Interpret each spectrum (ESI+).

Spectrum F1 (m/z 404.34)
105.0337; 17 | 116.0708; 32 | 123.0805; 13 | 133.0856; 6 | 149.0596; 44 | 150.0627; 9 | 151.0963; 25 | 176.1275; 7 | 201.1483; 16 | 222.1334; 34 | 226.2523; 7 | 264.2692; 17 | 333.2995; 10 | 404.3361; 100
Fragments with one fitting formula: 123.0805 C8H11O+, 116.0708 C5H10NO2+. No confident formula. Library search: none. Elutes at 4.9 min.

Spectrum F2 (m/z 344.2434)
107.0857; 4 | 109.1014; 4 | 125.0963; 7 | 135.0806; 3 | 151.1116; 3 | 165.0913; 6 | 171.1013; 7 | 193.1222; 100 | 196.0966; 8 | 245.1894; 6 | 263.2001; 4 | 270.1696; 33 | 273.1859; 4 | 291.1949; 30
Fragments with one fitting formula: 125.0963 C8H13O+. No confident formula. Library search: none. Elutes at 5.0 min.

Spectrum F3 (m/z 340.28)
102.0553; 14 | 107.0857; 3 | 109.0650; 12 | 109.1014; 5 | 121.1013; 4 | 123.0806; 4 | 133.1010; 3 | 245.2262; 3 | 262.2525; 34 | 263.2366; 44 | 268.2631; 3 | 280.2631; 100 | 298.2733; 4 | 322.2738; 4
Fragments with one fitting formula: 109.1014 C8H13+, 109.0650 C7H9O+, 102.0553 C4H8NO2+. No confident formula. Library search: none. Elutes at 4.9 min.

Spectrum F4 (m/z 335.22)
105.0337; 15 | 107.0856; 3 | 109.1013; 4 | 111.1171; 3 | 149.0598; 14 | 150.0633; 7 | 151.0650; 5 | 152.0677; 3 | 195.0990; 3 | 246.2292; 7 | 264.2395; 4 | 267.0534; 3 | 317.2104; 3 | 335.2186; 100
Fragments with one fitting formula: 111.1171 C8H15+, 109.1013 C8H13+, 107.0856 C8H11+. No confident formula. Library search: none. Elutes at 4.9 min.

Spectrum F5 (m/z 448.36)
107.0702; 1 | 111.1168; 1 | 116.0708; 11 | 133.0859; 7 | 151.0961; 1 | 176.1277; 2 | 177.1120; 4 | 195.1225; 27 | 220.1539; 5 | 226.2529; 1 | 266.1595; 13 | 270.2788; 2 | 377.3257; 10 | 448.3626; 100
Fragments with one fitting formula: 133.0859 C6H13O3+, 116.0708 C5H10NO2+. Commonly read as 133.0859 (polyethylene glycol unit), though other structures fit. No confident formula. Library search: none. Elutes at 4.9 min.

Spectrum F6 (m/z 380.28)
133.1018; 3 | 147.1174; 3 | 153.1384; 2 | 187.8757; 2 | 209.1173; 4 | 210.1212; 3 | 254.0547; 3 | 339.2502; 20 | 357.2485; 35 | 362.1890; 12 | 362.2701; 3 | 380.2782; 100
Fragments with one fitting formula: 153.1384 C9H17N2+, 147.1174 C11H15+, 133.1018 C10H13+. No confident formula. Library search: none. Elutes at 4.9 min.

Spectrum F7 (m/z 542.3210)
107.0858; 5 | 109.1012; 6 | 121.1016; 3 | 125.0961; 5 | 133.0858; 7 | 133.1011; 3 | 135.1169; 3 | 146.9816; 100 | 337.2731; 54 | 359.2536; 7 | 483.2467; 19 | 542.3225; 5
Fragments with one fitting formula: 133.0858 C6H13O3+, 125.0961 C8H13O+, 109.1012 C8H13+, 107.0858 C8H11+. No confident formula. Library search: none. Elutes at 5.1 min.

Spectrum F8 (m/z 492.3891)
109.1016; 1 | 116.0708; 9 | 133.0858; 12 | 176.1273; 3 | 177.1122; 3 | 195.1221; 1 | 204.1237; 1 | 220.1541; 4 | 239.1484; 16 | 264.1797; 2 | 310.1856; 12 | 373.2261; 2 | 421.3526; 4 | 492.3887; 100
Fragments with one fitting formula: 133.0858 C6H13O3+, 116.0708 C5H10NO2+, 109.1016 C8H13+. Commonly read as 133.0858 (polyethylene glycol unit), though other structures fit. No confident formula. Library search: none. Elutes at 5.0 min.

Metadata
Organisms in the study include: Homo sapiens, Felis catus
Instrument: qExactive
Study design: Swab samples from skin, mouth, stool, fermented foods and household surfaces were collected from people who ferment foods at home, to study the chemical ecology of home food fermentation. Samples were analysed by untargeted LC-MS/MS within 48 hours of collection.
Extract: 70% methanol swab extract
Method: C18 reversed phase, positive mode, QExactive, data-dependent MS/MS
Study: Fermentation Festival Samples GNPS
Keywords: Fermentation
